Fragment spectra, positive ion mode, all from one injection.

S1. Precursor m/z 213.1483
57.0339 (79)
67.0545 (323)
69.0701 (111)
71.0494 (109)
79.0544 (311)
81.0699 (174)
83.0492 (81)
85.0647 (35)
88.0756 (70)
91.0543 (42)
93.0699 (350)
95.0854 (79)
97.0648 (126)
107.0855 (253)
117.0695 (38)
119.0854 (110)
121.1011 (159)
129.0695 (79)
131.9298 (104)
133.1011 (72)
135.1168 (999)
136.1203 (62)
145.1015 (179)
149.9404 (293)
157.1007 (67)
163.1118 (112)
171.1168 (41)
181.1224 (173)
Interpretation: C12H21O3+; most likely C12H20O3 as [M+H]+. No structure assigned. It comes off at 263 s.
Fragment ions: m/z 57.0339 C3H5O+ | m/z 67.0545 C5H7+ | m/z 69.0701 C5H9+ | m/z 71.0494 C4H7O+ | m/z 79.0544 C6H7+ | m/z 81.0699 C6H9+ | m/z 83.0492 C5H7O+ | m/z 91.0543 C7H7+ | m/z 93.0699 C7H9+ | m/z 95.0854 C7H11+ | m/z 97.0648 C6H9O+ | m/z 107.0855 C8H11+ | m/z 119.0854 C9H11+ | m/z 121.1011 C9H13+ | m/z 129.0695 C10H9+ | m/z 133.1011 C10H13+ | m/z 135.1168 C10H15+ | m/z 145.1015 C11H13+ | m/z 163.1118 C11H15O+ | m/z 181.1224 C11H17O2+

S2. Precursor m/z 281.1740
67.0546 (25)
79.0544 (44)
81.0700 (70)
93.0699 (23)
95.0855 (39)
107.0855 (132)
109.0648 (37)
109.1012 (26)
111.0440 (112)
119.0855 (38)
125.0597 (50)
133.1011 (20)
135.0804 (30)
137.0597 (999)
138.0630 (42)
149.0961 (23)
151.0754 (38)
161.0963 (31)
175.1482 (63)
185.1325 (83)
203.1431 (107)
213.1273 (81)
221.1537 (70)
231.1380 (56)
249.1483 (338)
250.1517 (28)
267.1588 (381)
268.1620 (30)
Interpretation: C16H25O4+; most likely C16H24O4 as [M+H]+. No structure assigned. It comes off at 254 s.
Fragment ions: m/z 79.0544 C6H7+ | m/z 81.0700 C6H9+ | m/z 107.0855 C8H11+ | m/z 111.0440 C6H7O2+ | m/z 125.0597 C7H9O2+ | m/z 137.0597 C8H9O2+ | m/z 175.1482 C13H19+ | m/z 185.1325 C14H17+ | m/z 203.1431 C14H19O+ | m/z 213.1273 C15H17O+ | m/z 221.1537 C14H21O2+ | m/z 231.1380 C15H19O2+ | m/z 249.1483 C15H21O3+ | m/z 267.1588 C15H23O4+

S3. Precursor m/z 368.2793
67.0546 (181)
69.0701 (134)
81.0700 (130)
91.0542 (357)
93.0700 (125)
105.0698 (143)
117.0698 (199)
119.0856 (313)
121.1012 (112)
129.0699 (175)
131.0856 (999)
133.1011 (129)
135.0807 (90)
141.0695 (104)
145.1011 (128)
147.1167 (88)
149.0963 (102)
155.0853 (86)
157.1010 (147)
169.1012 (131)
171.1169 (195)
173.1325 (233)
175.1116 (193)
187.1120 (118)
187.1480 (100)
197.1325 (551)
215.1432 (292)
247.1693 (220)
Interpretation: C21H38NO4+; most likely C21H34O4 as [M+NH4]+. No structure assigned. It comes off at 254 s.
Fragment ions: m/z 67.0546 C5H7+ | m/z 69.0701 C5H9+ | m/z 81.0700 C6H9+ | m/z 91.0542 C7H7+ | m/z 93.0700 C7H9+ | m/z 105.0698 C8H9+ | m/z 117.0698 C9H9+ | m/z 119.0856 C9H11+ | m/z 121.1012 C9H13+ | m/z 129.0699 C10H9+ | m/z 131.0856 C10H11+ | m/z 133.1011 C10H13+ | m/z 135.0807 C9H11O+ | m/z 141.0695 C11H9+ | m/z 145.1011 C11H13+ | m/z 147.1167 C11H15+ | m/z 149.0963 C10H13O+ | m/z 155.0853 C12H11+ | m/z 157.1010 C12H13+ | m/z 169.1012 C13H13+ | m/z 171.1169 C13H15+ | m/z 173.1325 C13H17+ | m/z 175.1116 C12H15O+ | m/z 187.1120 C13H15O+ | m/z 187.1480 C14H19+ | m/z 197.1325 C15H17+

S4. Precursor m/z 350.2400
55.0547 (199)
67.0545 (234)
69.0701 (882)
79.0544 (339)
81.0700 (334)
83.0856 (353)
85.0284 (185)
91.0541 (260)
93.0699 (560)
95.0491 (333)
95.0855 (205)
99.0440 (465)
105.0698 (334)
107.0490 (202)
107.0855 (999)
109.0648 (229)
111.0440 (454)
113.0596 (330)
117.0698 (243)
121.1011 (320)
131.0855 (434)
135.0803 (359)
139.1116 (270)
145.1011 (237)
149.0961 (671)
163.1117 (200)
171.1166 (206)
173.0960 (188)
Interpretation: Tentative composition C21H33O4+. The selected precursor is its M+1 isotope peak. It comes off at 260 s.

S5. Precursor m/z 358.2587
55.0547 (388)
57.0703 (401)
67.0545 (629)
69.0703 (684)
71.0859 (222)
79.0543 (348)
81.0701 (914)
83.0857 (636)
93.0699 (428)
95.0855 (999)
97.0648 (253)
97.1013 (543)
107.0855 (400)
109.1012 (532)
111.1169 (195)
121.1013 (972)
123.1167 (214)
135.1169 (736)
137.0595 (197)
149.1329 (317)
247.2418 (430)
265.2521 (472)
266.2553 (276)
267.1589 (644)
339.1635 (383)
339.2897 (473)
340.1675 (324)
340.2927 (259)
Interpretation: Tentative composition C19H36NO5+. It comes off at 254 s.
Fragment ions: m/z 55.0547 C4H7+ | m/z 57.0703 C4H9+ | m/z 67.0545 C5H7+ | m/z 69.0703 C5H9+ | m/z 71.0859 C5H11+ | m/z 79.0543 C6H7+ | m/z 81.0701 C6H9+ | m/z 83.0857 C6H11+ | m/z 93.0699 C7H9+ | m/z 95.0855 C7H11+ | m/z 97.0648 C6H9O+ | m/z 97.1013 C7H13+ | m/z 107.0855 C8H11+ | m/z 109.1012 C8H13+ | m/z 111.1169 C8H15+ | m/z 121.1013 C9H13+ | m/z 123.1167 C9H15+ | m/z 135.1169 C10H15+ | m/z 137.0595 C8H9O2+ | m/z 149.1329 C11H17+ | m/z 247.2418 C18H31+ | m/z 265.2521 C18H33O+

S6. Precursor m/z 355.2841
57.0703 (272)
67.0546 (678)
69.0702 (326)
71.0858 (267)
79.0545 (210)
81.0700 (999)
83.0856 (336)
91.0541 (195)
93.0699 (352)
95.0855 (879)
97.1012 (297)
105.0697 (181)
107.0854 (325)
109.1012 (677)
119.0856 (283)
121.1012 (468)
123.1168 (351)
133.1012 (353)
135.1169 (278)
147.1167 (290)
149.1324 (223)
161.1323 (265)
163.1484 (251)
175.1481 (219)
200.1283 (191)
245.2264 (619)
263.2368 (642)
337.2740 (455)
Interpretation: C21H39O4+; most likely C21H38O4 as [M+H]+. No structure assigned. It comes off at 263 s.
Fragment ions: m/z 57.0703 C4H9+ | m/z 67.0546 C5H7+ | m/z 69.0702 C5H9+ | m/z 71.0858 C5H11+ | m/z 79.0545 C6H7+ | m/z 81.0700 C6H9+ | m/z 83.0856 C6H11+ | m/z 91.0541 C7H7+ | m/z 93.0699 C7H9+ | m/z 95.0855 C7H11+ | m/z 97.1012 C7H13+ | m/z 105.0697 C8H9+ | m/z 107.0854 C8H11+ | m/z 109.1012 C8H13+ | m/z 119.0856 C9H11+ | m/z 121.1012 C9H13+ | m/z 123.1168 C9H15+ | m/z 133.1012 C10H13+ | m/z 135.1169 C10H15+ | m/z 147.1167 C11H15+ | m/z 149.1324 C11H17+ | m/z 161.1323 C12H17+ | m/z 163.1484 C12H19+ | m/z 175.1481 C13H19+ | m/z 245.2264 C18H29+ | m/z 263.2368 C18H31O+ | m/z 337.2740 C21H37O3+

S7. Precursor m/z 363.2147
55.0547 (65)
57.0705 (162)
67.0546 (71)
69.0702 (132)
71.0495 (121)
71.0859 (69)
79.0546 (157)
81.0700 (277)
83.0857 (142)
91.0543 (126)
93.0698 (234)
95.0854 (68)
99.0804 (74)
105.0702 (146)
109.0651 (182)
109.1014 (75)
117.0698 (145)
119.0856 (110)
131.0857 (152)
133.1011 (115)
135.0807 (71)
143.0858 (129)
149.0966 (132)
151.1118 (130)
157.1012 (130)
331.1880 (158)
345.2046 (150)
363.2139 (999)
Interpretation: C19H32NaO5+; most likely C19H32O5 as [M+Na]+. No structure assigned. This scan alone may not settle the call. It comes off at 261 s.
Fragment ions: m/z 55.0547 C4H7+ | m/z 57.0705 C4H9+ | m/z 67.0546 C5H7+ | m/z 69.0702 C5H9+ | m/z 71.0495 C4H7O+ | m/z 71.0859 C5H11+ | m/z 79.0546 C6H7+ | m/z 81.0700 C6H9+ | m/z 83.0857 C6H11+ | m/z 91.0543 C7H7+ | m/z 93.0698 C7H9+ | m/z 95.0854 C7H11+ | m/z 99.0804 C6H11O+ | m/z 105.0702 C8H9+ | m/z 109.0651 C7H9O+ | m/z 109.1014 C8H13+ | m/z 117.0698 C9H9+ | m/z 119.0856 C9H11+ | m/z 131.0857 C10H11+ | m/z 133.1011 C10H13+ | m/z 135.0807 C9H11O+ | m/z 143.0858 C11H11+ | m/z 149.0966 C10H13O+ | m/z 151.1118 C10H15O+ | m/z 157.1012 C12H13+ | m/z 331.1880 C18H28NaO4+ | m/z 345.2046 C19H30NaO4+ | m/z 363.2139 precursor

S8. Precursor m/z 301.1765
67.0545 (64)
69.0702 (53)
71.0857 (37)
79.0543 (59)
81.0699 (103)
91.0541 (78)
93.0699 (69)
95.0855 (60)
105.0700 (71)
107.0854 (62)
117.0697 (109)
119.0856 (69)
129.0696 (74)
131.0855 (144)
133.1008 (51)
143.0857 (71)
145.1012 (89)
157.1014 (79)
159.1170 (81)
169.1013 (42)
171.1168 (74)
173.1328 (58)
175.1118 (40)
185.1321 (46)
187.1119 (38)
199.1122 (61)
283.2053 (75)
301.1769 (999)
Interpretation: Tentative composition C17H26NaO3+. It comes off at 269 s.
Fragment ions: m/z 67.0545 C5H7+ | m/z 69.0702 C5H9+ | m/z 71.0857 C5H11+ | m/z 79.0543 C6H7+ | m/z 81.0699 C6H9+ | m/z 91.0541 C7H7+ | m/z 93.0699 C7H9+ | m/z 95.0855 C7H11+ | m/z 105.0700 C8H9+ | m/z 107.0854 C8H11+ | m/z 117.0697 C9H9+ | m/z 119.0856 C9H11+ | m/z 129.0696 C10H9+ | m/z 131.0855 C10H11+ | m/z 133.1008 C10H13+ | m/z 143.0857 C11H11+ | m/z 145.1012 C11H13+ | m/z 157.1014 C12H13+ | m/z 159.1170 C12H15+ | m/z 171.1168 C13H15+ | m/z 173.1328 C13H17+ | m/z 175.1118 C12H15O+ | m/z 185.1321 C14H17+ | m/z 187.1119 C13H15O+ | m/z 199.1122 C14H15O+ | m/z 301.1769 precursor

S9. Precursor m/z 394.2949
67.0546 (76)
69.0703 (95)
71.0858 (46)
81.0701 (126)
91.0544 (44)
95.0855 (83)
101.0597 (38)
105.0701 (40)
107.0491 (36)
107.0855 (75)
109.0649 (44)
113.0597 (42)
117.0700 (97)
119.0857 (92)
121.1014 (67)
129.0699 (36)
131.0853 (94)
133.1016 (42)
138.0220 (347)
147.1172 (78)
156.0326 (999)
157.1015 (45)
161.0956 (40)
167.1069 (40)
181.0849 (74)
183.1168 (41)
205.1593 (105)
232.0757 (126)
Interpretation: Composition C23H40NO4+; not identified further. This scan alone may not settle the call. Some main peaks are unassigned, so the spectrum may be mixed. It comes off at 264 s.

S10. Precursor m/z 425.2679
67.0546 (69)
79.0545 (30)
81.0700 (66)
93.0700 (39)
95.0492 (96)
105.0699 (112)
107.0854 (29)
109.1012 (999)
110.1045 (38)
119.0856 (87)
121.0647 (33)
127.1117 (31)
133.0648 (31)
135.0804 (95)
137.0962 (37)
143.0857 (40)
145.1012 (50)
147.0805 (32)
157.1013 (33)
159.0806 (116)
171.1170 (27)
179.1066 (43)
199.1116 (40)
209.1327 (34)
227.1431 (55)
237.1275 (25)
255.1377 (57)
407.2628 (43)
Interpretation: Tentatively Apo-10a(2)-fucoxanthinal, CC(C=CC=O)=CC=CC=C(C)C=CC=C(C)C(=O)CC12OC1(C)CC(O)CC2(C)C or a related isomer (C27H36O4, [M+H]+). It comes off at 253 s.
Candidates for C27H36O4 [M+H]+, with the chance of each: 40% Apo-10a(2)-fucoxanthinal, CC(C=CC=O)=CC=CC=C(C)C=CC=C(C)C(=O)CC12OC1(C)CC(O)CC2(C)C | 5% CC(C=CC=O)=CC=CC=C(C)C=CC=C(C)C(=O)CC(=O)C1(C)CC(O)CC1(C)C (in silico) | 55% not listed
Fragment ions: m/z 67.0546 C5H7+ | m/z 81.0700 C6H9+ | m/z 95.0492 C6H7O+ | m/z 105.0699 C8H9+ | m/z 109.1012 C8H13+ | m/z 119.0856 C9H11+ | m/z 135.0804 C9H11O+ | m/z 143.0857 C11H11+ | m/z 145.1012 C11H13+ | m/z 159.0806 C11H11O+ | m/z 179.1066 C11H15O2+ | m/z 227.1431 C16H19O+ | m/z 255.1377 C17H19O2+

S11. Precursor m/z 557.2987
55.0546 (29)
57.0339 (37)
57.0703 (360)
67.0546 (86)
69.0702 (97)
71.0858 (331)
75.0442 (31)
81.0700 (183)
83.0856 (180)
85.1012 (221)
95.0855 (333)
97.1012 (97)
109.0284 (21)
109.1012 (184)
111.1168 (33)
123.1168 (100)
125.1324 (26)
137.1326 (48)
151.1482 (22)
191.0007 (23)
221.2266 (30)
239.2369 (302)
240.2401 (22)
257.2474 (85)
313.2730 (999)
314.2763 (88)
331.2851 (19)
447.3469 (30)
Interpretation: Likely the lipid SQMG 16:0 (C25H48O11S, [M+H]+). It comes off at 258 s.
Fragment ions: m/z 57.0703 C4H9+ | m/z 67.0546 C5H7+ | m/z 69.0702 C5H9+ | m/z 71.0858 C5H11+ | m/z 81.0700 C6H9+ | m/z 83.0856 C6H11+ | m/z 85.1012 C6H13+ | m/z 95.0855 C7H11+ | m/z 97.1012 C7H13+ | m/z 109.1012 C8H13+ | m/z 123.1168 C9H15+ | m/z 137.1326 C10H17+ | m/z 239.2369 C16H31O+ | m/z 257.2474 C16H33O2+ | m/z 313.2730 C19H37O3+

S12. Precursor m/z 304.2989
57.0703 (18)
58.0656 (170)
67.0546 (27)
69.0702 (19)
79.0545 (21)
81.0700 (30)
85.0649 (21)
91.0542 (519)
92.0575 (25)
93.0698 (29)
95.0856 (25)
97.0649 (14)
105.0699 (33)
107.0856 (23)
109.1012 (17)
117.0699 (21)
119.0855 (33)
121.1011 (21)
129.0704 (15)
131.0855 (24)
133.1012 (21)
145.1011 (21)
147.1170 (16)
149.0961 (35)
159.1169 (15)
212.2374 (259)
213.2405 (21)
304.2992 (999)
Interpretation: Tentatively Benzododecinium, CCCCCCCCCCCC[N+](C)(C)Cc1ccccc1 or a related isomer (C21H38N, [M]+). Likely class: Benzene and substituted derivatives. It comes off at 259 s.
Candidates for C21H38N [M]+, with the chance of each: 65% Benzododecinium, CCCCCCCCCCCC[N+](C)(C)Cc1ccccc1 | 35% not listed
Fragment ions: m/z 58.0656 C3H8N+ | m/z 67.0546 C5H7+ | m/z 79.0545 C6H7+ | m/z 81.0700 C6H9+ | m/z 91.0542 C7H7+ | m/z 93.0698 C7H9+ | m/z 95.0856 C7H11+ | m/z 105.0699 C8H9+ | m/z 107.0856 C8H11+ | m/z 117.0699 C9H9+ | m/z 119.0855 C9H11+ | m/z 131.0855 C10H11+ | m/z 133.1012 C10H13+ | m/z 145.1011 C11H13+ | m/z 212.2374 C14H30N+ | m/z 304.2992 precursor

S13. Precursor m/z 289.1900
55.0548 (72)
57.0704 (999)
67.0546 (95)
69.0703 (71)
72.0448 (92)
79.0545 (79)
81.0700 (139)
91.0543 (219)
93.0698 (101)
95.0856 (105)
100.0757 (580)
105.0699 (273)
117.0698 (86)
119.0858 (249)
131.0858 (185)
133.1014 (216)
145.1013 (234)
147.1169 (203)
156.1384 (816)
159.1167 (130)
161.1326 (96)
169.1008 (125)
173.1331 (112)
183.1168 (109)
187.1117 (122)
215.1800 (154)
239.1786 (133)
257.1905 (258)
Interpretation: Low-mass fragments fit 173.1331 C13H17+, 169.1008 C13H13+, 161.1326 C12H17+, 159.1167 C12H15+, 156.1384 C9H18NO+, 147.1169 C11H15+, 145.1013 C11H13+, 133.1014 C10H13+, 131.0858 C10H11+, 119.0858 C9H11+, 117.0698 C9H9+, 105.0699 C8H9+, 95.0856 C7H11+, 93.0698 C7H9+, 91.0543 C7H7+, 81.0700 C6H9+, 79.0545 C6H7+, 72.0448 C3H6NO+, 69.0703 C5H9+, 67.0546 C5H7+, 57.0704 C4H9+, 55.0548 C4H7+. Possible markers: 91.0543 (benzyl or tropylium). Tentative formulas, best first: C17H25N2O2+, score 0.37. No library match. It comes off at 260 s.

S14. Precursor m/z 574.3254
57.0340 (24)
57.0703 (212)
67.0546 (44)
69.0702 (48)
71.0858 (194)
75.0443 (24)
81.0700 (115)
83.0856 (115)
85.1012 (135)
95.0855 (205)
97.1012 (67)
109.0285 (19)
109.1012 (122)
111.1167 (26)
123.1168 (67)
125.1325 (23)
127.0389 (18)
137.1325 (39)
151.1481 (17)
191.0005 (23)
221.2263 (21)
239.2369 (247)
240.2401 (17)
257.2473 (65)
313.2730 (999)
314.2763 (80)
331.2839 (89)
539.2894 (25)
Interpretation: Tentatively the lipid SQMG 16:0 (C25H48O11S, [M+NH4]+). It comes off at 258 s.
Fragment ions: m/z 57.0703 C4H9+ | m/z 67.0546 C5H7+ | m/z 69.0702 C5H9+ | m/z 71.0858 C5H11+ | m/z 81.0700 C6H9+ | m/z 83.0856 C6H11+ | m/z 85.1012 C6H13+ | m/z 95.0855 C7H11+ | m/z 97.1012 C7H13+ | m/z 109.1012 C8H13+ | m/z 123.1168 C9H15+ | m/z 239.2369 C16H31O+ | m/z 257.2473 C16H33O2+ | m/z 313.2730 C19H37O3+ | m/z 331.2839 C19H39O4+

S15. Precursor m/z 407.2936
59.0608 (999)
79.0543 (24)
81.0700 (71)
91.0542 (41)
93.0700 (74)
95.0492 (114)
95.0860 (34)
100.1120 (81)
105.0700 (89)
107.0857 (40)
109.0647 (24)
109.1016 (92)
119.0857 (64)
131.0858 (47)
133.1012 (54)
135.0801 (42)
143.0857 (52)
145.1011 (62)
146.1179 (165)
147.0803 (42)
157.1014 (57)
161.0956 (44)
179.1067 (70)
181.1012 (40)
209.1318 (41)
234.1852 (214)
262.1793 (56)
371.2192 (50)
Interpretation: Tentative composition C26H40NaO2+. Another ion of the same compound would help confirm this. Some main peaks are unassigned, so the spectrum may be mixed. It comes off at 261 s.

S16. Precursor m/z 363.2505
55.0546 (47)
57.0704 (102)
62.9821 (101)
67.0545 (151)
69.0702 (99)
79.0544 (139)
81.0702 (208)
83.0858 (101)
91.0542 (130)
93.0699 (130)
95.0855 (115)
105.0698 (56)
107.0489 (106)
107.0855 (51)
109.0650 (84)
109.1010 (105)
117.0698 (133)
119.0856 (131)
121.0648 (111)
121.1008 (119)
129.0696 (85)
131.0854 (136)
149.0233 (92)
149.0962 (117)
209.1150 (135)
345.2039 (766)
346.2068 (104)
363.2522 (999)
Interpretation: Composition C22H35O4+; not identified further. This scan alone may not settle the call. It comes off at 260 s.
Fragment ions: m/z 55.0546 C4H7+ | m/z 57.0704 C4H9+ | m/z 67.0545 C5H7+ | m/z 69.0702 C5H9+ | m/z 79.0544 C6H7+ | m/z 81.0702 C6H9+ | m/z 83.0858 C6H11+ | m/z 91.0542 C7H7+ | m/z 93.0699 C7H9+ | m/z 95.0855 C7H11+ | m/z 105.0698 C8H9+ | m/z 107.0489 C7H7O+ | m/z 107.0855 C8H11+ | m/z 109.0650 C7H9O+ | m/z 109.1010 C8H13+ | m/z 117.0698 C9H9+ | m/z 119.0856 C9H11+ | m/z 121.0648 C8H9O+ | m/z 121.1008 C9H13+ | m/z 129.0696 C10H9+ | m/z 131.0854 C10H11+ | m/z 149.0233 C8H5O3+ | m/z 149.0962 C10H13O+ | m/z 363.2522 precursor

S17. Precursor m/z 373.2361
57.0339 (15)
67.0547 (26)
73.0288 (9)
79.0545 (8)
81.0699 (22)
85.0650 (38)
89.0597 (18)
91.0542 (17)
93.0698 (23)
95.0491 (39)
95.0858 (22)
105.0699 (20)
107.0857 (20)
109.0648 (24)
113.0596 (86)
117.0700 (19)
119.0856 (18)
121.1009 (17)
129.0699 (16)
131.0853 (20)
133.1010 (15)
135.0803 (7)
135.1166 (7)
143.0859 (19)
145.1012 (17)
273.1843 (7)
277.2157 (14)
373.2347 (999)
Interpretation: Tentative formulas, best first: C23H33O4+, score 0.87. Assuming C23H33O4+: fragments: 277.2157 C18H29O2+, 273.1843 C18H25O2+, 145.1012 C11H13+, 143.0859 C11H11+, 135.1166 C10H15+, 135.0803 C9H11O+, 133.1010 C10H13+, 131.0853 C10H11+, 129.0699 C10H9+, 121.1009 C9H13+, 119.0856 C9H11+, 117.0700 C9H9+, 113.0596 C6H9O2+, 109.0648 C7H9O+, 107.0857 C8H11+, 105.0699 C8H9+, 95.0858 C7H11+, 95.0491 C6H7O+, 93.0698 C7H9+, 91.0542 C7H7+, 85.0650 C5H9O+, 81.0699 C6H9+, 79.0545 C6H7+, 73.0288 C3H5O2+, 67.0547 C5H7+, 57.0339 C3H5O+. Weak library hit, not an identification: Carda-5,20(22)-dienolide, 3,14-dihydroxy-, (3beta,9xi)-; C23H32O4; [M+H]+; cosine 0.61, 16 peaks. It comes off at 265 s.

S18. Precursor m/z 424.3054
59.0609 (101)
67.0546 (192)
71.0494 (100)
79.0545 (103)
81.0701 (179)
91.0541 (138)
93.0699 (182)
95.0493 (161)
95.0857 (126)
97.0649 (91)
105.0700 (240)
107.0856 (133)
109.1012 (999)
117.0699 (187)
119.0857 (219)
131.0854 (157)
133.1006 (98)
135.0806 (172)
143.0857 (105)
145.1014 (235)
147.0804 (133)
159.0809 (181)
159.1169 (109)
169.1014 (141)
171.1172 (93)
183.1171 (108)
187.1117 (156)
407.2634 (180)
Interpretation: Tentative composition C24H42NO5+. It comes off at 256 s.
Candidates for C24H38O5 [M+NH4]+, with the chance of each: 5% COC(=O)CCCC=CCC1C(=O)CC(O)C1CCC(=O)CCCCC=C(C)C | 4% Alfaprostol, COC(=O)CCCC=CCC1C(O)CC(O)C1C#CC(O)CCC1CCCCC1 | 4% CCCCC(C)(O)CC=CC1C(O)CC(=O)C1CCC(C)=C=CCCC(=O)OC | 3% CCCCC(C)(O)CC=CC1C(O)CC(=O)C1CC(C)=C=CCCCC(=O)OC | 84% not listed
Fragment ions: m/z 67.0546 C5H7+ | m/z 71.0494 C4H7O+ | m/z 79.0545 C6H7+ | m/z 81.0701 C6H9+ | m/z 91.0541 C7H7+ | m/z 93.0699 C7H9+ | m/z 95.0493 C6H7O+ | m/z 95.0857 C7H11+ | m/z 97.0649 C6H9O+ | m/z 105.0700 C8H9+ | m/z 107.0856 C8H11+ | m/z 109.1012 C8H13+ | m/z 117.0699 C9H9+ | m/z 119.0857 C9H11+ | m/z 131.0854 C10H11+ | m/z 133.1006 C10H13+ | m/z 135.0806 C9H11O+ | m/z 143.0857 C11H11+ | m/z 145.1014 C11H13+ | m/z 147.0804 C10H11O+ | m/z 159.0809 C11H11O+ | m/z 159.1169 C12H15+ | m/z 169.1014 C13H13+ | m/z 171.1172 C13H15+ | m/z 183.1171 C14H15+ | m/z 187.1117 C13H15O+

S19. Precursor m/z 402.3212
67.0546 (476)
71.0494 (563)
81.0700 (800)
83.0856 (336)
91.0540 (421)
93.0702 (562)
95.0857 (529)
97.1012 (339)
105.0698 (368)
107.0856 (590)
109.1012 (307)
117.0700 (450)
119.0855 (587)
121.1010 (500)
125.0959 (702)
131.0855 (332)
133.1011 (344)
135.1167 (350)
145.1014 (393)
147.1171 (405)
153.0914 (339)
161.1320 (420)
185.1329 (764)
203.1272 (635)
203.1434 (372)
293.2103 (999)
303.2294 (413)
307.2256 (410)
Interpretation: Tentative composition C22H44NO5+. This scan alone may not settle the call. It comes off at 260 s.
Fragment ions: m/z 67.0546 C5H7+ | m/z 71.0494 C4H7O+ | m/z 81.0700 C6H9+ | m/z 83.0856 C6H11+ | m/z 91.0540 C7H7+ | m/z 93.0702 C7H9+ | m/z 95.0857 C7H11+ | m/z 97.1012 C7H13+ | m/z 105.0698 C8H9+ | m/z 107.0856 C8H11+ | m/z 109.1012 C8H13+ | m/z 117.0700 C9H9+ | m/z 119.0855 C9H11+ | m/z 121.1010 C9H13+ | m/z 125.0959 C8H13O+ | m/z 131.0855 C10H11+ | m/z 133.1011 C10H13+ | m/z 135.1167 C10H15+ | m/z 145.1014 C11H13+ | m/z 147.1171 C11H15+ | m/z 153.0914 C9H13O2+ | m/z 161.1320 C12H17+ | m/z 185.1329 C14H17+ | m/z 203.1272 C10H19O4+ | m/z 203.1434 C14H19O+ | m/z 307.2256 C19H31O3+

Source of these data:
Source given for the study: environmental samples
Acquired on: Q Exactive
Preparation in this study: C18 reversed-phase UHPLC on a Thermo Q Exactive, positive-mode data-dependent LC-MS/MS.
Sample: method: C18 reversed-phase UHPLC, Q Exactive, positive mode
Study: EMP 500 Metabolomics
